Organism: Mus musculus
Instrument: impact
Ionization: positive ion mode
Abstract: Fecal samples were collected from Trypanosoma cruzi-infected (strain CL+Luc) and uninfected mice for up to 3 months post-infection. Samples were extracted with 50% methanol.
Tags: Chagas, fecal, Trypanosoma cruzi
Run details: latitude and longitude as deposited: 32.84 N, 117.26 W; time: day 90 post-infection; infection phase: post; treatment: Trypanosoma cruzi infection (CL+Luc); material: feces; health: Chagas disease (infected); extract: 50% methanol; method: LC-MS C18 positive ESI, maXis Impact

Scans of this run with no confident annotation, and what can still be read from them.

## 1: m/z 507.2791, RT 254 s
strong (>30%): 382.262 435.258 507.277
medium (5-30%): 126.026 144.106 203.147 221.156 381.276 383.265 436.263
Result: Tentative composition C23H43N2O8S+. (p = 0.51).
Peak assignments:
  507.277: C23H43N2O8S+ precursor
  435.258: C20H39N2O6S+
  381.276: C21H37N2O4+
  203.147: C11H23OS+

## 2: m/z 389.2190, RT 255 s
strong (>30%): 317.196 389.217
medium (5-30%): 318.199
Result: Tentative composition C17H34NaO8+. (p = 0.80).
Ranked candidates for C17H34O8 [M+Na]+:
  CCCCOCCOCCOCCOCCOCCOCCC(=O)O, p=0.37
  not listed, p=0.63

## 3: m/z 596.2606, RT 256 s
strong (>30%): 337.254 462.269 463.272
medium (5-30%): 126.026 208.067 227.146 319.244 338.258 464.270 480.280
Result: Tentatively 3-Sulfocholyltaurine, CC(CCC(=O)NCCS(=O)(=O)O)C1CCC2C3C(O)CC4CC(OS(=O)(=O)O)CCC4(C)C3CC(O)C12C or a related isomer (C26H45NO10S2, [M+H]+). Likely class: Steroids and steroid derivatives. (p = 0.53).
Ranked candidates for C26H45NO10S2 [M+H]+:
  3-Sulfocholyltaurine, CC(CCC(=O)NCCS(=O)(=O)O)C1CCC2C3C(O)CC4CC(OS(=O)(=O)O)CCC4(C)C3CC(O)C12C, p=0.40
  CC(CCC(=O)NCCS(=O)(=O)O)C1CCC2C3C(OS(=O)(=O)O)CC4CC(O)CCC4(C)C3CC(O)C12C, p=0.13
  CC(CCC(=O)NCCS(=O)(=O)O)C1CCC2C3C(OS(=O)(=O)O)C(O)C4CC(O)CCC4(C)C3CCC12C, p=0.06
  not listed, p=0.41
Peak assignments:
  462.269: C22H40NO9+
  337.254: C24H33O+
  319.244: C24H31+
  208.067: C7H14NO4S+

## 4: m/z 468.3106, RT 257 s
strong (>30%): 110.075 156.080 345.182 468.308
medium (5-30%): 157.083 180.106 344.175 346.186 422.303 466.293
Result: Tentative composition C24H42N3O6+. This scan alone may not settle the call.

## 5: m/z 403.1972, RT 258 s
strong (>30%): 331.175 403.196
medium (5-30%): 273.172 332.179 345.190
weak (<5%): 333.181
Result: C17H32NaO9+; most likely C17H32O9 as [M+Na]+. No structure assigned. Likely class: Carboxylic acids and derivatives. (p = 0.82).
Ranked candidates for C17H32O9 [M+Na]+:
  C=CCOCCOCCOCCOCCOCCOCCOCC(=O)O, p=0.21
  C=COCCOCCOCCOCCOCCOCCOCCC(=O)O, p=0.13
  C=CC(=O)OCCOCCOCCOCCOCCOCCOCCO, p=0.04
  not listed, p=0.62
Peak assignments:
  403.196: C17H32NaO9+ precursor
  273.172: C14H25O5+

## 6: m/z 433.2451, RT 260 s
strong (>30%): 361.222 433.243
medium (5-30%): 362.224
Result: C19H38NaO9+; most likely C19H38O9 as [M+Na]+. No structure assigned. Likely class: Carboxylic acids and derivatives. (p = 0.72).
Ranked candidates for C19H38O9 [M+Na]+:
  CCCCOCCOCCOCCOCCOCCOCCOCCC(=O)O, p=0.23
  not listed, p=0.77

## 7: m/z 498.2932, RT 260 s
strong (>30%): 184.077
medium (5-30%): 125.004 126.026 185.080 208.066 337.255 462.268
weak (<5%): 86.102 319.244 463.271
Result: No confident formula. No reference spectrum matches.

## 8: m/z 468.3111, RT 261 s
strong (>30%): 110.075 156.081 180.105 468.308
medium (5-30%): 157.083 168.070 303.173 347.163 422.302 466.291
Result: The ion is C24H42N3O6+. This scan alone may not settle the call.

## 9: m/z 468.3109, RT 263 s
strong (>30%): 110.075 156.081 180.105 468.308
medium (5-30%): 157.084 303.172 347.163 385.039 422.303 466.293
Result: Tentative composition C24H42N3O6+. This scan alone may not settle the call.

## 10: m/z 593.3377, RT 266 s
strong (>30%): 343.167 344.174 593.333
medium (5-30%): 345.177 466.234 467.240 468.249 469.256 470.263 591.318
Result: C33H45N4O6+; most likely C33H44N4O6 as [M+H]+. No structure assigned. Likely class: Tetrapyrroles and derivatives. (p = 0.88).
Ranked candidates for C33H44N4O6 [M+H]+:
  CCC1=C(C)C(=O)NC1CC1=NC(=Cc2[nH]c(CC3NC(=O)C(CC)C3C)c(C)c2CCC(=O)O)C(CCC(=O)O)=C1C (in silico), p=0.12
  CCC=C(C)C(Cc1[nH]c(C=C2N=C(CC3NC(=O)C(C)=C3CC)C(C)=C2CCC(=O)O)c(CCC(=O)O)c1C)NC=O, p=0.04
  not listed, p=0.84
Peak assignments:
  593.333: C33H45N4O6+ precursor
  469.256: C30H33N2O3+
  468.249: C26H34N3O5+
  466.234: C26H32N3O5+
  343.167: C19H23N2O4+

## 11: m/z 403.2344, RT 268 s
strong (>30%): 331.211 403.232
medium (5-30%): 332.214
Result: C18H36NaO8+; most likely C18H36O8 as [M+Na]+. No structure assigned. (p = 0.85).
Ranked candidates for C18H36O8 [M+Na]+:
  CC(O)COC(C)COC(C)COC(C)COC(C)COCCC(=O)O, p=0.30
  CCC(C)COCCOCCOCCOCCOCCOCCC(=O)O, p=0.12
  CC(O)COC(C)COC(C)COC(C)COC(C)COC(C)C(=O)O (in silico), p=0.03
  not listed, p=0.55

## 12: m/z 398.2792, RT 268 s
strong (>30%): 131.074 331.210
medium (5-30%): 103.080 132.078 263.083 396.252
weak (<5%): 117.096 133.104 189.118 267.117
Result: Tentative composition C18H40NO8+. Another ion of the same compound would help confirm this. (p = 0.72).
Peak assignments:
  331.210: C17H31O6+

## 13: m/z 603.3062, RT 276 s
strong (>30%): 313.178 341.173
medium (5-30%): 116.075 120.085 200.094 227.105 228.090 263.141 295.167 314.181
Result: Tentative composition C30H43N4O9+. (p = 0.53).
Peak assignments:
  341.173: C16H25N2O6+
  313.178: C15H25N2O5+
  295.167: C15H23N2O4+
  263.141: C14H19N2O3+
  227.105: C10H15N2O4+
  200.094: C9H14NO4+

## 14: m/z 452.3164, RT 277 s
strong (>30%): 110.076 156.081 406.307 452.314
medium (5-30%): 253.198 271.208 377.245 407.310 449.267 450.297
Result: Tentative composition C24H42N3O5+. This scan alone may not settle the call.

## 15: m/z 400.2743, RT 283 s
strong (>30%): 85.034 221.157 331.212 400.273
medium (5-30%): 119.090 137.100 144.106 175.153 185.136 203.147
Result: The ion is C21H38NO6+.

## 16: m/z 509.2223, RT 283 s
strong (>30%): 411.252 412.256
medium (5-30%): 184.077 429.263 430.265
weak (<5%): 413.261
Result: C24H38NaO8S+; most likely C24H38O8S as [M+Na]+. No structure assigned. This scan alone may not settle the call. (p = 0.72).
Peak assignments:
  429.263: C24H38NaO5+
  411.252: C24H36NaO4+

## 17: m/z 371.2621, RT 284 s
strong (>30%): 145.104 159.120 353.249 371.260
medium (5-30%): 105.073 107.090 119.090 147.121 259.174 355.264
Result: The ion is C24H35O3+. This scan alone may not settle the call. Much of the strong signal is not assigned to this ion.

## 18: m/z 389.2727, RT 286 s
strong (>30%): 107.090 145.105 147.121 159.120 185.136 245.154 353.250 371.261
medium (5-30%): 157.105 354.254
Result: The ion is C24H37O4+. This scan alone may not settle the call. Much of the strong signal is not assigned to this ion.

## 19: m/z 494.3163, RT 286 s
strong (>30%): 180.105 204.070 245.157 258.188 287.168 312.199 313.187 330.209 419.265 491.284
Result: Tentative composition C27H44NO7+. This spectrum alone may not be enough to confirm it.

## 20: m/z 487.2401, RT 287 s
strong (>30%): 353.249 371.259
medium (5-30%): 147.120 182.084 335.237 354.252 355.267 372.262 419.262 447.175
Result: Tentative composition C24H39O8S+.

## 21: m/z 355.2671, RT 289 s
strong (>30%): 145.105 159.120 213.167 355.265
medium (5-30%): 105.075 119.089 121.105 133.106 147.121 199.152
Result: The ion is C24H35O2+. This scan alone may not settle the call. Much of the strong signal is not assigned to this ion.

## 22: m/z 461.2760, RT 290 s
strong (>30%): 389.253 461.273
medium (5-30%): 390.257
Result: C21H42NaO9+; most likely C21H42O9 as [M+Na]+. No structure assigned. (p = 0.78).
Ranked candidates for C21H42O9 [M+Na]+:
  CC(O)COC(C)COC(C)COC(C)COC(C)COC(C)COCCC(=O)O, p=0.24
  CC(O)COC(C)COC(C)COC(C)COC(C)COC(C)COC(C)C(=O)O (in silico), p=0.11
  not listed, p=0.65

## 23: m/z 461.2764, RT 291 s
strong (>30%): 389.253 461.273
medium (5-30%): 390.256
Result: C21H42NaO9+; most likely C21H42O9 as [M+Na]+. No structure assigned. (p = 0.78).
Ranked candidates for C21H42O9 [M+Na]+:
  CC(O)COC(C)COC(C)COC(C)COC(C)COC(C)COCCC(=O)O, p=0.24
  CC(O)COC(C)COC(C)COC(C)COC(C)COC(C)COC(C)C(=O)O (in silico), p=0.11
  not listed, p=0.65

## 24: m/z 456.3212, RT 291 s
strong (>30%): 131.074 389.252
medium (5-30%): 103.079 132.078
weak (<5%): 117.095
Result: Tentative composition C21H46NO9+. This scan alone may not settle the call. (p = 0.71)

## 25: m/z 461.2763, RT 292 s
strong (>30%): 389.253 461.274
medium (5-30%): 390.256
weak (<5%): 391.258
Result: C21H42NaO9+; most likely C21H42O9 as [M+Na]+. No structure assigned. (p = 0.78).
Ranked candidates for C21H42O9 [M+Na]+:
  CC(O)COC(C)COC(C)COC(C)COC(C)COC(C)COCCC(=O)O, p=0.24
  CC(O)COC(C)COC(C)COC(C)COC(C)COC(C)COC(C)C(=O)O (in silico), p=0.11
  not listed, p=0.65

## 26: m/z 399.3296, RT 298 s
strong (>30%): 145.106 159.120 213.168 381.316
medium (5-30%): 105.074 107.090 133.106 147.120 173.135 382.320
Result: The ion is C27H43O2+. This scan alone may not settle the call. Much of the strong signal is not assigned to this ion.

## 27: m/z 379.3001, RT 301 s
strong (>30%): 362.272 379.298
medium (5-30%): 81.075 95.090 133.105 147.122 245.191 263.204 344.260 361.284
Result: Tentative composition C22H39N2O3+. This scan alone may not settle the call.

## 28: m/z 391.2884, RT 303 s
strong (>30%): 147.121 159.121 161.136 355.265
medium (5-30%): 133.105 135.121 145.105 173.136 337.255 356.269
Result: Tentative composition C24H39O4+. This scan alone may not settle the call. Much of the strong signal is not assigned to this ion.

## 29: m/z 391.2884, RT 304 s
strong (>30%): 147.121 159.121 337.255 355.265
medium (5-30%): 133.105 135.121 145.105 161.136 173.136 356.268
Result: The ion is C24H39O4+. This scan alone may not settle the call. Much of the strong signal is not assigned to this ion.

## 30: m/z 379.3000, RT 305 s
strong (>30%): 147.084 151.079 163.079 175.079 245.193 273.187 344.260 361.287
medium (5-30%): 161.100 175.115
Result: Tentative composition C22H39N2O3+. This scan alone may not settle the call. Much of the strong signal is not assigned to this ion.

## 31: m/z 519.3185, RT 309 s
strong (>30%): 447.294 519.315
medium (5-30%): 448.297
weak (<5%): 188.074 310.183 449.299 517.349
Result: Tentative composition C24H48NaO10+. Another ion of the same compound would help confirm this. (p = 0.72)

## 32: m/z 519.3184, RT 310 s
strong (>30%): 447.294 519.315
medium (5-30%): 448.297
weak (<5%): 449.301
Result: Tentative composition C24H48NaO10+. Another ion of the same compound would help confirm this. (p = 0.72)

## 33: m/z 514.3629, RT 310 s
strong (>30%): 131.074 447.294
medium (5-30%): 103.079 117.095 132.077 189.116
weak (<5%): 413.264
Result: Tentative composition C24H52NO10+. This scan alone may not settle the call. (p = 0.73).
Peak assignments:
  447.294: C23H43O8+

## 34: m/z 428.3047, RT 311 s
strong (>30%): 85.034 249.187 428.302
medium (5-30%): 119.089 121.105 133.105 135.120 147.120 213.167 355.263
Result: Tentative composition C23H42NO6+. This scan alone may not settle the call.
